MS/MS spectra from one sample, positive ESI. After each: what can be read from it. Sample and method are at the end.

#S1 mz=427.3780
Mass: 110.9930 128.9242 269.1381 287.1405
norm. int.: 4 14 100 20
Ion formula C26H51O4+; adduct and structure open. A better scan would help confirm this. Much of the strong signal is not assigned to this ion. It comes off at 105 s.

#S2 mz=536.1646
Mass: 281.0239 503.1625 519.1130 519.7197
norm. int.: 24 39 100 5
Likely siloxane background ion. A better scan would help confirm this. (p = 0.93). It comes off at 207 s.

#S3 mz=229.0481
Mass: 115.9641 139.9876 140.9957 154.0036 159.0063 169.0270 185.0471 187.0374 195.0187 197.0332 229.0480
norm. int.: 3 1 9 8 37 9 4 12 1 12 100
Reads as nickel adduct ion (NiC8H15N2O2+). (p = 0.63). It comes off at 87 s.

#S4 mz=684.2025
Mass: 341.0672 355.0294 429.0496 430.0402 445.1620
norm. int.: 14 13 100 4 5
Likely siloxane background ion. A better scan would help confirm this. (p = 0.93). It comes off at 228 s.

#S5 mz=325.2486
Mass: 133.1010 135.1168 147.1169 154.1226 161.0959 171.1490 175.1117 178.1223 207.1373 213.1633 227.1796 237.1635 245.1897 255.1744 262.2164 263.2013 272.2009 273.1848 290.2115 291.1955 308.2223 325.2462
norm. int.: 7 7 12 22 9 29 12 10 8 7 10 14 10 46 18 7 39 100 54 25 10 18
Tentative composition C18H33N2O3+. A better scan would help confirm this. (p = 0.68). It comes off at 250 s.
Annotated peaks: 133.1010: C10H13+ (loss of C8H20N2O3) | 135.1168: C10H15+ (loss of C8H18N2O3) | 147.1169: C11H15+ (loss of C7H18N2O3) | 154.1226: C9H16NO+ (loss of C9H17NO2) | 161.0959: C11H13O+ (loss of C7H20N2O2) | 171.1490: C9H19N2O+ (loss of C9H14O2) | 175.1117: C12H15O+ (loss of C6H18N2O2) | 178.1223: C11H16NO+ (loss of C7H17NO2) | 207.1373: C13H19O2+ (loss of C5H14N2O) | 213.1633: C16H21+ (loss of C2H12N2O3) | 227.1796: C17H23+ (loss of CH10N2O3) | 245.1897: C17H25O+ (loss of CH8N2O2) | 262.2164: C17H28NO+ (loss of CH5NO2) | 263.2013: C17H27O2+ (loss of CH6N2O) | 272.2009: C18H26NO+ (loss of 2 H2O + NH3) | 290.2115: C18H28NO2+ (loss of H2O + NH3) | 308.2223: C18H30NO3+ (loss of NH3) | 325.2462: precursor

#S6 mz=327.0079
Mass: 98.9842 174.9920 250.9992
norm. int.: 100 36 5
Tentative composition C9H19Cl3O4P+. (p = 0.80). It comes off at 59 s.
Chance of each structure for C9H18Cl3O4P [M+H]+: Tris(2-chloropropyl) phosphate, CC(Cl)COP(=O)(OCC(C)Cl)OCC(C)Cl: 19% | Tris(1-chloro-2-propyl)phosphate, CC(CCl)OP(=O)(OC(C)CCl)OC(C)CCl: 17% | bis(1-chloropropan-2-yl) 2-chloropropyl phosphate, CC(Cl)COP(=O)(OC(C)CCl)OC(C)CCl: 6% | 1-chloropropan-2-yl bis(2-chloropropyl) phosphate, CC(Cl)COP(=O)(OCC(C)Cl)OC(C)CCl: 4% | Tris(3-chloropropyl) phosphate, O=P(OCCCCl)(OCCCCl)OCCCCl: 4% | other: 50%
Annotated peaks: 250.9992: C6H14Cl2O4P+ (loss of C3H5Cl)

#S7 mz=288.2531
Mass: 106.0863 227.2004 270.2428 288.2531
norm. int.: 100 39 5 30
[M+H]+ of C16H33NO3; probably Lauryl diethanolamide, CCCCCCCCCCCC(=O)N(CCO)CCO or a near isomer. (p = 0.83). It comes off at 190 s.
Chance of each structure for C16H33NO3 [M+H]+: Lauryl diethanolamide, CCCCCCCCCCCC(=O)N(CCO)CCO: 43% | other: 57%
Annotated peaks: 106.0863: C4H12NO2+ (loss of C12H22O) | 227.2004: C14H27O2+ (loss of C2H7NO) | 270.2428: C16H32NO2+ (loss of H2O) | 288.2531: precursor

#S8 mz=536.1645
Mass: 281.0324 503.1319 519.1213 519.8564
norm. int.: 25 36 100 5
Likely siloxane background ion. A better scan would help confirm this. (p = 0.93). It comes off at 132 s.

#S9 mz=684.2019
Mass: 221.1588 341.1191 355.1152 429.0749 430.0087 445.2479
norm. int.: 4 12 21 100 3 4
Likely siloxane background ion. A better scan would help confirm this. (p = 0.93). It comes off at 104 s.

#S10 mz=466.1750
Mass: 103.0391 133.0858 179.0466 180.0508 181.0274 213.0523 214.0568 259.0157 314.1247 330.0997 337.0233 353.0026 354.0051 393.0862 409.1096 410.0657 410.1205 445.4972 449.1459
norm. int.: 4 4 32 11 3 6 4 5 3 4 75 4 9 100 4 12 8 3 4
Tentative composition C19H34NO8P2+. Another ion of the same compound would help confirm this. (p = 0.53). It comes off at 170 s.
Annotated peaks: 133.0858: C6H13O3+ | 179.0466: C6H12O4P+ | 337.0233: C11H15O8P2+ (loss of C8H19N) | 393.0862: C15H23O8P2+ (loss of C4H11N)

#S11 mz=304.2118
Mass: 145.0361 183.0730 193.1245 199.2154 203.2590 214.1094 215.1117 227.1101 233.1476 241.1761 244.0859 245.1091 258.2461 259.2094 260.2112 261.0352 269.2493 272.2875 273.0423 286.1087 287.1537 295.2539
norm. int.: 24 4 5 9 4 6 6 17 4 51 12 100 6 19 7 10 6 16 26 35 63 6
Ion formula C15H30NO5+; adduct and structure open. A better scan would help confirm this. Much of the strong signal is not assigned to this ion. It comes off at 238 s.

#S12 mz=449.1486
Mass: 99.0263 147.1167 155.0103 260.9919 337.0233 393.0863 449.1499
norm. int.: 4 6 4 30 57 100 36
Tentative composition C19H31O8P2+. A better scan would help confirm this. (p = 0.70). It comes off at 169 s.
Chance of each structure for C19H30O8P2 [M+H]+: CC(C)(C)c1ccc(OP2(=O)OCC3(COP(=O)(O)OC3)CO2)c(C(C)(C)C)c1: 32% | other: 68%
Annotated peaks: 147.1167: C11H15+ | 260.9919: C5H11O8P2+ (loss of C14H20) | 337.0233: C11H15O8P2+ (loss of C8H16) | 393.0863: C15H23O8P2+ (loss of C4H8) | 449.1499: precursor

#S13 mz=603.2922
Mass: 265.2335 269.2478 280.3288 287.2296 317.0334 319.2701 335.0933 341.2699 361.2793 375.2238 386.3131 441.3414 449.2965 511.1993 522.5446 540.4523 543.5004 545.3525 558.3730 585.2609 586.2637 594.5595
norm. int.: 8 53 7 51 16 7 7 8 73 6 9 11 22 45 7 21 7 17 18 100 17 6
Tentative composition C29H48O11P+. A better scan would help confirm this. Much of the strong signal is not assigned to this ion. It comes off at 188 s.

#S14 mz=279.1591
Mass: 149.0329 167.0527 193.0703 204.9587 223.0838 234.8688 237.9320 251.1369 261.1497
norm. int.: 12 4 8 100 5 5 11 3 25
Ion formula C16H23O4+; adduct and structure open. A better scan would help confirm this. Much of the strong signal is not assigned to this ion. It comes off at 103 s.

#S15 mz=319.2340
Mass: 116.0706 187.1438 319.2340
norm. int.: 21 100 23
Likely formula C14H30N4O4 ([M+H]+, ion C14H31N4O4+). (p = 0.86). It comes off at 244 s.
Chance of each structure for C14H30N4O4 [M+H]+: COC(=O)NCCCNCCCCNCCCNC(=O)OC (in silico): 20% | other: 80%
Annotated peaks: 116.0706: C5H10NO2+ | 187.1438: C9H19N2O2+ (loss of C5H12N2O2) | 319.2340: precursor

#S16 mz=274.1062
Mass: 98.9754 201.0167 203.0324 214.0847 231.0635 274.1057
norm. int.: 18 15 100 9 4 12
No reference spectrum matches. Formula: undetermined. It comes off at 86 s.

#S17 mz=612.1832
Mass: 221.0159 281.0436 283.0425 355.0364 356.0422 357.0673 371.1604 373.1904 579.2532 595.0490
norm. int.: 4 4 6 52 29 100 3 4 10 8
Likely siloxane background ion. A better scan would help confirm this. (p = 0.93). It comes off at 115 s.

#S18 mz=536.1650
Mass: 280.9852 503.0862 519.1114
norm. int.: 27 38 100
Likely siloxane background ion. A better scan would help confirm this. (p = 0.93). It comes off at 67 s.

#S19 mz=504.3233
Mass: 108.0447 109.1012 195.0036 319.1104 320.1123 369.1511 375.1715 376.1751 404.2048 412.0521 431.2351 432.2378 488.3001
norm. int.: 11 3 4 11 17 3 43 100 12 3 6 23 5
Tentative composition C29H47NO4P+. Another ion of the same compound would help confirm this. Much of the strong signal is not assigned to this ion. It comes off at 177 s.

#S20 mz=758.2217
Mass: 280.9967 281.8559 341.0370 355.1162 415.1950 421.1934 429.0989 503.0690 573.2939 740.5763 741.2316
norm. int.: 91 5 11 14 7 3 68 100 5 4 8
Likely siloxane background ion. A better scan would help confirm this. (p = 0.93). It comes off at 117 s.

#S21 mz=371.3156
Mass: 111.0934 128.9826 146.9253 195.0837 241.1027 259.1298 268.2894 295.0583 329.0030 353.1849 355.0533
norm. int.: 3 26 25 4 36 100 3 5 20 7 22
Ion formula C22H43O4+; adduct and structure open. A better scan would help confirm this. Much of the strong signal is not assigned to this ion. It comes off at 76 s.

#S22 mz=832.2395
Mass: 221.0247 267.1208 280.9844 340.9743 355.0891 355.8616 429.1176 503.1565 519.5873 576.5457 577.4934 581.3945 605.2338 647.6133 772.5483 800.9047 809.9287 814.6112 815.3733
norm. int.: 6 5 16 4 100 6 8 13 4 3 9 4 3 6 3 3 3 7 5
Likely siloxane background ion. A better scan would help confirm this. (p = 0.93). It comes off at 142 s.

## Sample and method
Organism: Mus musculus
Acquired on: LTQ Orbitrap Velos Pro
This injection: method: lipidomics LC-MS/MS positive mode, LTQ Orbitrap Velos Pro; treatment: mock inoculation (PBS); time: 1 days; material: lung
Dataset: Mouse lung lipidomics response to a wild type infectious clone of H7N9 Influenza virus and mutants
